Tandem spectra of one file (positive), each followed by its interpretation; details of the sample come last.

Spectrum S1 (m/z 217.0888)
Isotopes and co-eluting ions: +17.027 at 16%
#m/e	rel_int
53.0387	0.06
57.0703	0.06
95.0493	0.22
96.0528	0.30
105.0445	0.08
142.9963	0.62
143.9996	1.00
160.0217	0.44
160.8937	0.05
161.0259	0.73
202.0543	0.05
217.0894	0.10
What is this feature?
Probably not a sample metabolite as such: magnesium adduct ion, MgC4H16N3O4Na+. Estimated probability 0.55. RT 14.9 min. Collision energy 30.

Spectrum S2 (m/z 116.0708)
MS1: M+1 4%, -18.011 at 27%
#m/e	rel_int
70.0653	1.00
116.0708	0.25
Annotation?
Likely formula C5H9NO2 ([M+H]+, ion C5H10NO2+). Estimated probability 0.78. RT 14.9 min. Collision energy 30.
Possible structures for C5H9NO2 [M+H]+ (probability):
Proline, O=C(O)C1CCCN1: 0.36
not listed: 0.64
Peaks:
70.0653 C4H8N+ (loss of CH2O2)
116.0708 precursor

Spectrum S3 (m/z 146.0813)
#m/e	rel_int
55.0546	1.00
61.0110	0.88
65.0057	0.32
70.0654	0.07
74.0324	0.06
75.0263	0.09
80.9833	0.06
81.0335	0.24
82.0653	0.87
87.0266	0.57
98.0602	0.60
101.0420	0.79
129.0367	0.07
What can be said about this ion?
[M+H]+ of C6H11NO3; a weak lead is N-Isobutyrylglycine, CC(C)C(=O)NCC(=O)O or something close to it. Estimated probability 0.66. The spectrum may be mixed. RT 14.9 min. Collision energy 30.
Possible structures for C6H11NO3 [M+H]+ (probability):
N-Isobutyrylglycine, CC(C)C(=O)NCC(=O)O: 0.27
O=C(O)C1CCC(O)CN1: 0.04
not listed: 0.69
Peaks:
55.0546 C4H7+ (loss of C2H5NO3)
70.0654 C4H8N+ (loss of C2H4O3)
81.0335 C5H5O+ (loss of CH7NO2)
82.0653 C5H8N+ (loss of CH2O2 + H2O)
98.0602 C5H8NO+ (loss of CH4O2)

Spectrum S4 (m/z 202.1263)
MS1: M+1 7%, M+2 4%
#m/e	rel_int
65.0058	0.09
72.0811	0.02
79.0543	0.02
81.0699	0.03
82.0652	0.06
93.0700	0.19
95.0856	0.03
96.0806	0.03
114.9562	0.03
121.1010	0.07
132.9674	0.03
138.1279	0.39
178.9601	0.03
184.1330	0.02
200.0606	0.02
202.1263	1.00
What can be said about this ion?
Likely 9-methanesulfinylnonanenitrile, C[S+]([O-])CCCCCCCCC#N (C10H19NOS, [M+H]+). Estimated probability 0.78. RT 14.9 min. Collision energy 30.
Possible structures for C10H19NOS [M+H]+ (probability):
9-methanesulfinylnonanenitrile, C[S+]([O-])CCCCCCCCC#N: 0.78
not listed: 0.22
Peaks:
65.0058 CH5OS+ (loss of C9H15N)
72.0811 C4H10N+ (loss of C6H10OS)
79.0543 C6H7+ (loss of C4H13NOS)
81.0699 C6H9+ (loss of C4H11NOS)
82.0652 C5H8N+ (loss of C5H12OS)
93.0700 C7H9+ (loss of C3H11NOS)
95.0856 C7H11+ (loss of C3H9NOS)
96.0806 C6H10N+ (loss of C4H10OS)
121.1010 C9H13+ (loss of CH7NOS)
138.1279 C9H16N+ (loss of CH4OS)
202.1263 precursor

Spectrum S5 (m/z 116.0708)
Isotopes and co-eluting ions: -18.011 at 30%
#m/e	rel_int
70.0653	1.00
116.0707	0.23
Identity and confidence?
Likely formula C5H9NO2 ([M+H]+, ion C5H10NO2+). Estimated probability 0.79. RT 14.9 min. Collision energy 30.
Possible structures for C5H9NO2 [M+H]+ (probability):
Proline, O=C(O)C1CCCN1: 0.36
not listed: 0.64
Peaks:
70.0653 C4H8N+ (loss of CH2O2)
116.0707 precursor

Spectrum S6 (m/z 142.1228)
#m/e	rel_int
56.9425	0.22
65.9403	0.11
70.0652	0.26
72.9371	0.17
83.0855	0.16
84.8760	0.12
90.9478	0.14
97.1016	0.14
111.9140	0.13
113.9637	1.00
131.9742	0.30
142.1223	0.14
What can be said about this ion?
Ion formula C8H16NO+; adduct and structure open. May be an in-source fragment. Some main peaks are unassigned, so the spectrum may be mixed. The spectrum may be mixed. RT 14.9 min. Collision energy 30.

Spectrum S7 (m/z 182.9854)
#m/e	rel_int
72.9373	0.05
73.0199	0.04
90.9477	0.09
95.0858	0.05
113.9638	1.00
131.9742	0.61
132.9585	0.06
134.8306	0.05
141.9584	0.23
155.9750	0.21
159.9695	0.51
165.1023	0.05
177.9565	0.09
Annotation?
Reads as inorganic or metal-containing ion. Estimated probability 0.80. RT 14.9 min. Collision energy 30.

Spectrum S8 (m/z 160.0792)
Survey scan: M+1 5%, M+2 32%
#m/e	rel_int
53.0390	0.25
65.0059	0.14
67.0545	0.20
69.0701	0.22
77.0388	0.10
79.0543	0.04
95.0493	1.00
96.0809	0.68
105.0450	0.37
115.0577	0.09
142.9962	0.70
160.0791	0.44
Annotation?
[M+H]+ of C7H13NOS; best candidate, uncertain: 6-methylsulfinylhexanenitrile, C[S+]([O-])CCCCCC#N. Estimated probability 0.52. RT 14.9 min. Collision energy 30.
Possible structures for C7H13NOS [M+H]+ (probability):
6-methylsulfinylhexanenitrile, C[S+]([O-])CCCCCC#N: 0.52
6-(methylthio)hexanenitrile oxide, CSCCCCCC#[N+][O-]: 0.07
not listed: 0.41
Peaks:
53.0390 C4H5+ (loss of C3H9NOS)
65.0059 CH5OS+ (loss of C6H9N)
67.0545 C5H7+ (loss of C2H7NOS)
69.0701 C5H9+ (loss of C2H5NOS)
77.0388 C6H5+ (loss of CH9NOS)
79.0543 C6H7+ (loss of CH7NOS)
95.0493 C6H7O+ (loss of CH7NS)
96.0809 C6H10N+ (loss of CH4OS)
115.0577 C6H11S+ (loss of CH3NO)
160.0791 precursor

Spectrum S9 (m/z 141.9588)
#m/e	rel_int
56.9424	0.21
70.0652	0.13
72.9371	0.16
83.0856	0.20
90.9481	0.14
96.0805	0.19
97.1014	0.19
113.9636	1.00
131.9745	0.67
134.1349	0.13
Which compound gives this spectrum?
Reads as inorganic or metal-containing ion. Estimated probability 0.80. The spectrum may be mixed. RT 14.9 min. Collision energy 30.

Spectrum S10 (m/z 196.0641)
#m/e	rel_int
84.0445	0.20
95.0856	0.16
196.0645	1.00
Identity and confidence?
Likely formula C6H13NO4S ([M+H]+, ion C6H14NO4S+). A better scan would help confirm this. Estimated probability 0.79. The spectrum may be mixed. RT 14.9 min. Collision energy 30.
Possible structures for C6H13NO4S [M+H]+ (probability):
MES, O=S(=O)(O)CCN1CCOCC1: 0.10
not listed: 0.90
Peaks:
84.0445 C4H6NO+ (loss of C2H8O3S)
196.0645 precursor

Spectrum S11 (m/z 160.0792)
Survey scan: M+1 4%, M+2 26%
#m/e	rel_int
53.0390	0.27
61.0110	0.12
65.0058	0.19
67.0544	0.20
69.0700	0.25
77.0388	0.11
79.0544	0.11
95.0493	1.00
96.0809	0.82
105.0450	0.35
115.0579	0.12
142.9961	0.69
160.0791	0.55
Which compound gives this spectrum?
[M+H]+ of C7H13NOS; best candidate, uncertain: 6-methylsulfinylhexanenitrile, C[S+]([O-])CCCCCC#N. Estimated probability 0.52. RT 14.9 min. Collision energy 30.
Possible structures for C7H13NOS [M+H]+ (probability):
6-methylsulfinylhexanenitrile, C[S+]([O-])CCCCCC#N: 0.52
6-(methylthio)hexanenitrile oxide, CSCCCCCC#[N+][O-]: 0.07
not listed: 0.41
Peaks:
53.0390 C4H5+ (loss of C3H9NOS)
61.0110 C2H5S+ (loss of C5H9NO)
65.0058 CH5OS+ (loss of C6H9N)
67.0544 C5H7+ (loss of C2H7NOS)
69.0700 C5H9+ (loss of C2H5NOS)
77.0388 C6H5+ (loss of CH9NOS)
79.0544 C6H7+ (loss of CH7NOS)
95.0493 C6H7O+ (loss of CH7NS)
96.0809 C6H10N+ (loss of CH4OS)
115.0579 C6H11S+ (loss of CH3NO)
160.0791 precursor

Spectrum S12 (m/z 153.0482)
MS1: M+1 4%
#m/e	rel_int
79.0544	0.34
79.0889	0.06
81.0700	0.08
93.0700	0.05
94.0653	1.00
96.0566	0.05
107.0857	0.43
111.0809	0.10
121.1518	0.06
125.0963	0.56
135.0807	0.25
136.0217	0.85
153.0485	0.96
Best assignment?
Likely 1-Phenyl-2-thiourea, NC(=S)Nc1ccccc1 or a close isomer (C7H8N2S, [M+H]+). Class: Benzene and substituted derivatives. Estimated probability 0.86. RT 15.0 min. Collision energy 30.
Possible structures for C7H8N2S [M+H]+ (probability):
1-Phenyl-2-thiourea, NC(=S)Nc1ccccc1: 0.47
not listed: 0.53
Peaks:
79.0544 C6H7+ (loss of CH2N2S)
81.0700 C6H9+ (loss of CN2S)
93.0700 C7H9+ (loss of N2S)
94.0653 C6H8N+ (loss of CHNS)
136.0217 C7H6NS+ (loss of NH3)
153.0485 precursor

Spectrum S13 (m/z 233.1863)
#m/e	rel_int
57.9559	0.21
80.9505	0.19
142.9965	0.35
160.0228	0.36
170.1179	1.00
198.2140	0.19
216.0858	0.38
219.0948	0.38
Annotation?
Best ion formula, uncertain: C11H25N2O3+. Some main peaks are unassigned, so the spectrum may be mixed. The spectrum may be mixed. RT 14.9 min. Collision energy 30.

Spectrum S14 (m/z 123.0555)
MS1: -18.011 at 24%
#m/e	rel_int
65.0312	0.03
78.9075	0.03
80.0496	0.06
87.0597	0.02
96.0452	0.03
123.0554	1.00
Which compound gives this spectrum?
[M+H]+ of C6H6N2O; a weak lead is Isonicotinamide, NC(=O)c1ccncc1 or something close to it. Estimated probability 0.52. RT 15.0 min. Collision energy 30.
Possible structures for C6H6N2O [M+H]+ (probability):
Nicotinamide, NC(=O)c1cccnc1: 0.30
Isonicotinamide, NC(=O)c1ccncc1: 0.30
4H-pyrrolo[1,2-e][1,2,5]oxadiazine, C1=NOc2cccn2C1: 0.04
not listed: 0.36
Peaks:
80.0496 C5H6N+ (loss of HNCO)
96.0452 C5H6NO+ (loss of HCN)
123.0554 precursor

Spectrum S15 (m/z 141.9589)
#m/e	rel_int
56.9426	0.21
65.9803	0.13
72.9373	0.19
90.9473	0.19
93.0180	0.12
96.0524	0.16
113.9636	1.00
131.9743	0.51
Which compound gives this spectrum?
Reads as inorganic or metal-containing ion. Estimated probability 0.80. The spectrum may be mixed. RT 14.9 min. Collision energy 30.

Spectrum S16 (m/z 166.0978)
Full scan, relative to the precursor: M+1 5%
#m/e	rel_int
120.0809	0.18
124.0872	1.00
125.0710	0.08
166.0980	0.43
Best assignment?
Likely formula C8H11N3O ([M+H]+, ion C8H12N3O+). Estimated probability 0.86. RT 14.9 min. Collision energy 30.
Peaks:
124.0872 C6H10N3+ (loss of C2H2O)
125.0710 C6H9N2O+ (loss of C2H3N)
166.0980 precursor

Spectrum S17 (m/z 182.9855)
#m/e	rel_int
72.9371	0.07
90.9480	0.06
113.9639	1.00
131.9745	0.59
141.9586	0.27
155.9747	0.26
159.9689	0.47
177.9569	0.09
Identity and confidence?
Reads as inorganic or metal-containing ion. Estimated probability 0.80. RT 15.0 min. Collision energy 30.

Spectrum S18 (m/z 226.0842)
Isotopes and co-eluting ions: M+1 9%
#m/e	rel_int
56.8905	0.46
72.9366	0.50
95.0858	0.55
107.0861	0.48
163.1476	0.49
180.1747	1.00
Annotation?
Ion formula C9H17KNO3+; adduct and structure open. Another ion of the same compound would help confirm this. RT 15.0 min. Collision energy 30.

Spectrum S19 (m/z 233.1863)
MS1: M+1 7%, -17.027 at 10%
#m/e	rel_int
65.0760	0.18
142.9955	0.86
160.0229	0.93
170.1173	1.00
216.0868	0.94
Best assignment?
Best ion formula, uncertain: C11H25N2O3+. Some main peaks are unassigned, so the spectrum may be mixed. RT 15.0 min. Collision energy 30.

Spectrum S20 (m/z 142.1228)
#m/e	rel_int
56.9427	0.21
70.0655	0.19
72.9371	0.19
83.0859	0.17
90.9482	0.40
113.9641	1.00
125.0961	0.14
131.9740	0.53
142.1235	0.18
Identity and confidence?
Ion formula C8H16NO+; adduct and structure open. May be an in-source fragment. Some main peaks are unassigned, so the spectrum may be mixed. The spectrum may be mixed. RT 14.9 min. Collision energy 30.

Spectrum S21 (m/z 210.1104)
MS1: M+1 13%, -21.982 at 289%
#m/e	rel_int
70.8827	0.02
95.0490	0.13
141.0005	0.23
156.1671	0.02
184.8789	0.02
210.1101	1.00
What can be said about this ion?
Ion formula C9H17NNaO3+; adduct and structure open. Another ion of the same compound would help confirm this. RT 14.9 min. Collision energy 30.

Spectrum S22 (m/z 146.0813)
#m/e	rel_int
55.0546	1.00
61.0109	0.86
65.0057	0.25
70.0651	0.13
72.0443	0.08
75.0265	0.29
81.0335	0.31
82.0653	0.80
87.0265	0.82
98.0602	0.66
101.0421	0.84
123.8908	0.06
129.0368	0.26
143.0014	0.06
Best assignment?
[M+H]+ of C6H11NO3; a weak lead is N-Isobutyrylglycine, CC(C)C(=O)NCC(=O)O or something close to it. The spectrum may be mixed. RT 14.9 min. Collision energy 30.

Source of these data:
Source: Arabidopsis thaliana
Instrument: Thermo Q Exactive HF hybrid Orbitrap
Sample: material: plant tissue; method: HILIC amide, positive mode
Data set: Arabidopsis Nit1 knockout metabolomics
